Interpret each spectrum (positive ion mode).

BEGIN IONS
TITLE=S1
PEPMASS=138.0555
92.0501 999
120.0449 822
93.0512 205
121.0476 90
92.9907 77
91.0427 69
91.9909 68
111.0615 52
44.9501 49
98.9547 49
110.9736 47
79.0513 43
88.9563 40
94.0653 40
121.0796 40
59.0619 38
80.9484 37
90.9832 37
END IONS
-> Precursor loses H2O to 120.0449, CH2O2 to 92.0501. Ranked ion formulas (unconfirmed): C7H8NO2+ 0.97. The first would be C7H7NO2 as [M+H]+. Under C7H8NO2+: main product ions: 120.0449 C7H6NO+, 92.0501 C6H6N+. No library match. Eluted at 147 s.

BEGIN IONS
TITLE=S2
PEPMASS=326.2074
213.1235 999 C10H17N2O3+
116.0704 476 C5H10NO2+
181.0988 410 C9H13N2O2+
86.0971 254 C5H12N+
128.1063 237 C7H14NO+
84.0814 218 C5H10N+
173.0901 198 C7H13N2O3+
139.1266 179
209.0912 170 C10H13N2O3+
84.0442 168 C4H6NO+
211.1417 143 C11H19N2O2+
120.0826 138 C8H10N+
134.0713 130 C7H8N3+
215.1059 130 C14H15O2+
130.0668 125 C9H8N+
183.1497 121 C10H19N2O+
138.1055 117
117.0734 115
END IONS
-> C16H28N3O4+; most likely C16H27N3O4 as [M+H]+. No structure assigned. Eluted at 149 s.
Structure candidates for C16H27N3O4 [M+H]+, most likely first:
32% Ile-Pro-Pro, CCC(C)C(N)C(=O)N1CCCC1C(=O)N1CCCC1C(=O)O
28% Leu-Pro-Pro, CC(C)CC(N)C(=O)N1CCCC1C(=O)N1CCCC1C(=O)O
40% not listed

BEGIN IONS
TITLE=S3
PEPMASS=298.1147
136.0624 999
110.0714 325 C5H8N3+
298.1123 210
129.0727 175
112.0397 166 C5H6NO2+
107.0517 165
164.0968 148
181.0573 139 C6H10N2NaO3+
207.1012 136
152.1176 128
96.0867 124
284.0735 123
96.0711 122
101.1097 114
83.0669 111
139.0552 110 C11H7+
102.0553 102 C4H8NO2+
185.0926 101
END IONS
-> [M+Na]+ of C14H17N3O3; a weak lead is Cyclo(S-Phe-S-Gln), NC(=O)CCC1NC(=O)C(Cc2ccccc2)NC1=O or something close to it. Likely class: Carboxylic acids and derivatives. Another ion of the same compound would help confirm this. Eluted at 115 s.

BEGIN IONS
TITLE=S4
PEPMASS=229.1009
125.0715 999 C6H9N2O+
181.0976 529 C9H13N2O2+
153.1029 268 C8H13N2O+
126.0749 136
182.0985 96
158.0961 76
84.0454 63 C4H6NO+
143.0744 57
153.0660 53 C7H9N2O2+
168.0823 39
154.1034 29
104.0502 29
154.0668 28
146.0603 27
126.1323 22
175.9666 22
97.0499 21
115.0607 20
END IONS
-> [M+H]+ of C10H16N2O2S; a weak lead is cyclo(methionylpropyl), CSCCC1NC(=O)C2CCCN2C1=O or something close to it. Eluted at 150 s.
Structure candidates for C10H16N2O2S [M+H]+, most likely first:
54% cyclo(methionylpropyl), CSCCC1NC(=O)C2CCCN2C1=O
46% not listed

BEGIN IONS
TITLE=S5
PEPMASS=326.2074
213.1237 999 C10H17N2O3+
116.0706 266 C5H10NO2+
98.0602 149 C5H8NO+
184.9645 96
183.1480 84 C10H19N2O+
214.1256 82
110.0718 80 C5H8N3+
126.0562 74 C6H8NO2+
86.0953 67 C5H12N+
195.0898 59
211.1036 55
211.1454 55 C11H19N2O2+
180.0786 54
170.1405 49
97.0400 49 C4H5N2O+
91.0552 47 C7H7+
202.1001 47
86.1127 46
END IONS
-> C16H28N3O4+; most likely C16H27N3O4 as [M+H]+. No structure assigned. Eluted at 114 s.
Structure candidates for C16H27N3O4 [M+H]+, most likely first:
34% Ile-Pro-Pro, CCC(C)C(N)C(=O)N1CCCC1C(=O)N1CCCC1C(=O)O
32% Leu-Pro-Pro, CC(C)CC(N)C(=O)N1CCCC1C(=O)N1CCCC1C(=O)O
34% not listed

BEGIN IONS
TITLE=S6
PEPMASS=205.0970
120.0809 999 C8H10N+
91.0551 645 C7H7+
143.0738 574
118.0653 571 C8H8N+ (piece *c1c[nH]c2ccccc12)
132.0806 565 C9H10N+ (piece *Cc1c[nH]c2ccccc12)
146.0601 530 C9H8NO+
117.0565 500
103.0546 436 C8H7+
115.0538 407 C9H7+
130.0659 354 C9H8N+ indolylmethyl (quinolinium)
144.0799 308 C10H10N+
189.0695 263
188.0677 242
159.0997 235
111.9872 204
114.0426 204
110.0709 192
133.0816 192
END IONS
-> [M+H]+ of C11H12N2O2, probably Tryptophan, NC(Cc1c[nH]c2ccccc12)C(=O)O. Eluted at 122 s.
Structure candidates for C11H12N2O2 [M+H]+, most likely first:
77% Tryptophan, NC(Cc1c[nH]c2ccccc12)C(=O)O
5% 2-benzyl-1,3-diazinane-4,6-dione, O=C1CC(=O)NC(Cc2ccccc2)N1
18% not listed

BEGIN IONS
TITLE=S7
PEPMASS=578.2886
229.1561 999
263.1402 392
376.1913 372
185.0935 305 C8H13N2O3+
312.1930 299
120.0818 280 C8H10N+
332.1292 241 C13H22N3O5S+
350.1387 221 C13H24N3O6S+
116.0710 219 C5H10NO2+
514.2888 209
217.1345 186
428.2152 183
268.1310 165
230.1584 164
203.1050 157
331.1637 149
215.1400 118 C10H19N2O3+
226.1195 114
END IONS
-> C24H44N5O9S+; most likely C24H43N5O9S as [M+H]+. No structure assigned. Eluted at 160 s.

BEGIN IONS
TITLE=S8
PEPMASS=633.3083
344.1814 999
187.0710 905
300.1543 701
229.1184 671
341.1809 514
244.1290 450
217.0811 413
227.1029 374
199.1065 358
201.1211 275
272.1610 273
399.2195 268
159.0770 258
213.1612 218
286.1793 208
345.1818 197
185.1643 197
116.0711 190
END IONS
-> Small ions: 116.0711 C5H10NO2+. No formula scored well. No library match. Eluted at 148 s.

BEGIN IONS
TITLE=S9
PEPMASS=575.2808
217.1326 999 C13H17N2O+
428.2140 831
331.1598 743
245.1276 493 C14H17N2O2+
120.0804 492 C8H10N+
227.1024 467
575.2772 404 precursor
102.0558 292 C4H8NO2+
429.2134 269
199.1072 256 C9H15N2O3+
217.0821 252
226.1190 242 C10H16N3O3+
215.1388 227 C10H19N2O3+
198.1230 183 C9H16N3O2+
197.1313 181 C15H17+
234.1077 181 C8H16N3O5+
216.0991 177 C8H14N3O4+
195.1099 174 C5H15N4O4+
END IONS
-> [M+H]+ of C27H38N6O8; probably NC(=O)CCC(NC(=O)C1CCCN1C(=O)C1CCCN1C(=O)C(N)Cc1ccccc1)C(=O)NC(CO)C(=O)O or a near isomer. Likely class: Polypeptides. Eluted at 133 s.
Structure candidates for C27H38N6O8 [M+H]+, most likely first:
72% NC(=O)CCC(NC(=O)C1CCCN1C(=O)C1CCCN1C(=O)C(N)Cc1ccccc1)C(=O)NC(CO)C(=O)O
28% not listed

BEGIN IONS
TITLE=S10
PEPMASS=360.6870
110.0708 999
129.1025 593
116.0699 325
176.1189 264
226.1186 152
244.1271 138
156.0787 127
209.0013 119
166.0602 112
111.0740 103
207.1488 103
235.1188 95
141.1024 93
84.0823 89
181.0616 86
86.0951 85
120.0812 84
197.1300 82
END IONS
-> Small ions: 116.0699 C5H10NO2+, 86.0951 C5H12N+, 84.0823 C5H10N+. No formula scored well. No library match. Eluted at 143 s.

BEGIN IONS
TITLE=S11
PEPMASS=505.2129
227.0659 999 C9H11N2O5+
116.0701 858 C5H10NO2+
229.1523 852 C11H21N2O3+
102.0551 603 C4H8NO2+
245.0770 519 C9H13N2O6+
243.1333 492 C11H19N2O4+
328.1121 419 C13H18N3O7+
182.0434 359
217.0813 341 C8H13N2O5+
181.0596 339 C8H9N2O3+
197.1252 286 C5H17N4O4+
199.0721 268 C8H11N2O4+
374.1185 234 C14H20N3O9+
86.0962 219 C5H12N+
310.1006 213
244.0949 193
130.0500 183 C5H8NO3+
356.1068 179 C14H18N3O8+
END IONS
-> Best ion formula, uncertain: C20H33N4O11+. Eluted at 117 s.

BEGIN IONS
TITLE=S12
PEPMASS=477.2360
229.1542 999 C11H21N2O3+
151.0624 323 C6H7N4O+
150.0545 273 C8H8NO2+
214.0533 207 C9H12NO3S+
168.0670 196
157.0974 150 C7H13N2O2+
249.0895 132
230.1560 99
185.0902 64
144.0822 58 C10H10N+
369.2111 56 C17H29N4O5+
136.0741 51
129.1018 50 C6H13N2O+
84.0442 50 C4H6NO+
231.0781 48
261.1258 47
152.0640 47
201.1267 45 C14H17O+
END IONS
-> C20H37N4O7S+; most likely C20H36N4O7S as [M+H]+. No structure assigned. Likely class: Polypeptides. Eluted at 144 s.
Structure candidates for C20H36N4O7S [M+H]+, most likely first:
8% CCC(C)C(NC(=O)C1CCCN1C(=O)C(CCS(C)=O)NC(=O)C(N)C(C)O)C(=O)O (in silico)
3% CC(C)CC(NC(=O)C1CCCN1C(=O)C(CCS(C)=O)NC(=O)C(N)C(C)O)C(=O)O (in silico)
89% not listed

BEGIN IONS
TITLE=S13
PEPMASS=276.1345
120.0809 999 C8H10N+
231.1123 153 C13H15N2O2+
186.0923 149 C12H12NO+
121.0856 105
103.0547 91 C8H7+
84.0450 52 C4H6NO+
203.1185 44 C12H15N2O+
259.1102 43 C14H15N2O3+
187.0939 38
232.1155 29
136.0749 29
149.0234 21
159.0995 20
END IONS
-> [M+H]+ of C14H17N3O3; a weak lead is Cyclo(S-Phe-S-Gln), NC(=O)CCC1NC(=O)C(Cc2ccccc2)NC1=O or something close to it. Likely class: Carboxylic acids and derivatives. Eluted at 114 s.
Structure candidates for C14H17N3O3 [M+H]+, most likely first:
65% Cyclo(S-Phe-S-Gln), NC(=O)CCC1NC(=O)C(Cc2ccccc2)NC1=O
35% not listed

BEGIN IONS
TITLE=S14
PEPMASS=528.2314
203.1040 999 C8H15N2O4+
263.1392 195 C14H19N2O3+
116.0707 184 C5H10NO2+
120.0811 113 C8H10N+
204.1068 96
201.1252 48
185.0938 47 C8H13N2O3+
264.1425 47
298.1423 43
199.0703 37
117.0737 33
205.1083 30
156.0759 27
181.0616 26
187.1094 26
155.0796 24
121.0873 24
213.1231 21
END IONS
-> Best ion formula, uncertain: C22H34N5O10+. This scan alone may not settle the call. Eluted at 155 s.

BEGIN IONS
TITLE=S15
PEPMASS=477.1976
378.1302 999
477.1974 940 precursor
237.1218 635
110.0715 426 C5H8N3+
263.1404 415
116.0712 380 C5H10NO2+
215.1392 343
251.0856 341
379.1319 335
281.0766 320
263.0662 272
138.0537 259
120.0828 200 C8H10N+
201.1257 190
170.0618 190 C11H8NO+
245.0788 165
238.1222 158
129.1041 157 C6H13N2O+
END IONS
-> C20H30N4NaO8+; most likely C20H30N4O8 as [M+Na]+. No structure assigned. Another ion of the same compound would help confirm this. Eluted at 163 s.

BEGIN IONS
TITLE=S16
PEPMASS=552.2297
203.1030 999 C8H15N2O4+
136.0757 661 C8H10NO+
159.0770 112 C6H11N2O3+
204.1058 99
187.0703 93 C7H11N2O4+
259.1067 81
137.0780 64
366.1655 62
231.1135 50 C13H15N2O2+
305.1123 41
205.1053 41
201.1236 39
188.0741 33
91.0544 33
120.0795 30
229.1559 29
261.1237 29
276.1334 28
END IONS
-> [M+H]+ of C24H33N5O10; a weak lead is CC(NC(=O)C(N)CC(=O)O)C(=O)NC(Cc1ccc(O)cc1)C(=O)N1CCCC1C(=O)NC(CO)C(=O)O or something close to it. Likely class: Polypeptides. Eluted at 114 s.
Structure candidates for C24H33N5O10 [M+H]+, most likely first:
53% CC(NC(=O)C(N)CC(=O)O)C(=O)NC(Cc1ccc(O)cc1)C(=O)N1CCCC1C(=O)NC(CO)C(=O)O
47% not listed

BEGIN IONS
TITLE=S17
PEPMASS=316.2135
102.0923 999 C5H12NO+
316.2142 208 precursor
123.1182 190 C9H15+
130.0663 173 C9H8N+
115.0401 158 C5H7O3+
300.1709 145
84.0820 116 C5H10N+
227.1196 105
130.0507 91 C5H8NO3+
128.1080 72 C7H14NO+
84.0458 71 C4H6NO+
102.0547 64 C4H8NO2+
142.0872 62 C7H12NO2+
103.0956 54
129.1028 49
147.1133 48
110.0722 46
125.0713 45
END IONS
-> Best ion formula, uncertain: C16H30NO5+. This scan alone may not settle the call. Eluted at 160 s.

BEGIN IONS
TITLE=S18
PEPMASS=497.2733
230.1146 999 C9H16N3O4+
155.0823 445 C7H11N2O2+
127.0870 277 C6H11N2O+
213.0875 168
263.1387 143 C14H19N2O3+
231.1169 100
116.0711 98 C5H10NO2+
120.0812 80 C8H10N+
133.0614 71 C4H9N2O3+
240.1702 57 C12H22N3O2+
156.0841 41
259.1151 30
268.1655 29
250.1581 28
214.0908 23
212.1022 20
264.1427 20
END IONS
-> [M+H]+ of C22H36N6O7; a weak lead is CCC(C)C(NC(=O)C1CCCN1C(=O)CN)C(=O)N1CCCC1C(=O)NC(CC(N)=O)C(=O)O or something close to it. Likely class: Polypeptides. Eluted at 153 s.
Structure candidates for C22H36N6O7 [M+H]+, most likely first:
30% CCC(C)C(NC(=O)C1CCCN1C(=O)CN)C(=O)N1CCCC1C(=O)NC(CC(N)=O)C(=O)O
10% CC(C)CC(NC(=O)C1CCCN1C(=O)CN)C(=O)N1CCCC1C(=O)NC(CC(N)=O)C(=O)O (in silico)
60% not listed

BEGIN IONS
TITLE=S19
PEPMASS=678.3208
244.1295 999
322.1146 799
304.1031 587
435.1976 529
678.3204 502 precursor
235.0832 424
417.1877 404
407.2039 295
389.1923 177
147.0765 160 C5H11N2O3+
436.2017 137
418.1894 126
245.1318 119
294.1197 105
323.1169 78
332.1438 78
227.1042 76
408.2050 68
END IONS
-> Best ion formula, uncertain: C29H44N9O10+. Eluted at 142 s.

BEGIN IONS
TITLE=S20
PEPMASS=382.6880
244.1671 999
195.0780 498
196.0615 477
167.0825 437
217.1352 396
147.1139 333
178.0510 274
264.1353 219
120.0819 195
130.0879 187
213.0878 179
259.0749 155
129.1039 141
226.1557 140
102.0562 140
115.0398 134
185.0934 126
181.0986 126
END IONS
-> Small ions: 129.1039 C6H13N2O+, 102.0562 C4H8NO2+. No formula scored well. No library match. Eluted at 163 s.

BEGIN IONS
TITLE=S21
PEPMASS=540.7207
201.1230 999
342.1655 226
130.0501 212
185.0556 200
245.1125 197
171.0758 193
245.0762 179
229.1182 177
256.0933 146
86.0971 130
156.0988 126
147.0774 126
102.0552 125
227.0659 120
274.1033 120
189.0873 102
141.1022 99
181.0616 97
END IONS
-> Small ions: 102.0552 C4H8NO2+, 86.0971 C5H12N+. No formula scored well. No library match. Eluted at 125 s.

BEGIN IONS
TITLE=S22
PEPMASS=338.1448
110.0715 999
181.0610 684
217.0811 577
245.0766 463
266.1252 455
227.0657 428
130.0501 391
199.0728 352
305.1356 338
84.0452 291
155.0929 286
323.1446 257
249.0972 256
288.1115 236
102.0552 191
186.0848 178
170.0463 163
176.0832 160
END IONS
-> Small ions: 102.0552 C4H8NO2+, 84.0452 C4H6NO+. No formula scored well. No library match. Eluted at 126 s.

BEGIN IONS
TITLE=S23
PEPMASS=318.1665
102.0923 999 C5H12NO+
300.1699 789
188.0717 626 C11H10NO2+
84.0807 382 C5H10N+
123.1171 364 C9H15+
159.0921 359 C10H11N2+
146.0615 354 C9H8NO+
227.1196 336
102.0550 277 C4H8NO2+
181.0996 270
130.0635 265 C9H8N+
244.1656 236 C11H22N3O3+
147.1137 230 C6H15N2O2+
84.0453 225 C4H6NO+
129.1008 224 C6H13N2O+
316.2098 216
142.0877 214 C7H12NO2+
120.0807 202 C8H10N+
END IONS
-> C13H24N3O6+; most likely C13H23N3O6 as [M+H]+. No structure assigned. This scan alone may not settle the call. Eluted at 158 s.

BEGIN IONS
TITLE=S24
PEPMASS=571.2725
187.1083 999 C8H15N2O3+
268.0931 594 C11H14N3O5+
286.1035 295 C11H16N3O6+
428.2137 253
227.1032 175
258.1089 170 C10H16N3O5+
367.1597 130
240.0974 129 C10H14N3O4+
188.1105 121
185.0559 112
120.0819 111 C8H10N+
199.1082 107 C9H15N2O3+
217.1333 105 C13H17N2O+
331.1616 101
269.0936 90
245.1282 88 C14H17N2O2+
226.1175 72
213.1242 66 C10H17N2O3+
END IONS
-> C24H39N6O10+; most likely C24H38N6O10 as [M+H]+. No structure assigned. This scan alone may not settle the call. Eluted at 147 s.

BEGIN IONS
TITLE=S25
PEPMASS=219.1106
144.0806 999 C10H10N+
143.0739 318
145.0848 143
130.0634 126 C9H8N+
155.0588 99 C10H7N2+
118.0628 85
107.0484 78 C7H7O+
146.0618 68 C9H8NO+
117.0712 61 C9H9+
120.0480 55
115.0566 54
131.0541 52
104.0463 51
175.0657 51
155.0801 50 C7H11N2O2+
129.0691 49 C10H9+
131.0177 49
150.9859 49
END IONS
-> Best ion formula, uncertain: C12H15N2O2+. This scan alone may not settle the call. Eluted at 134 s.
Structure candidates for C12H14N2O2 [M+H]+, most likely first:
10% COC(=O)NCCc1c[nH]c2ccccc12
3% N-hydroxy-N-[2-(1H-indol-3-yl)ethyl]acetamide, CC(=O)N(O)CCc1c[nH]c2ccccc12
87% not listed

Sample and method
Source given for the study: environmental samples
Instrument: maXis
Preparation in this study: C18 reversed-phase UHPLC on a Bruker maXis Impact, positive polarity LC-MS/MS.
Material: bacterial isolate
Setting: cave
Dataset: Cave Bacteria Metabolic Profiling
Tags: Cave Bacteria
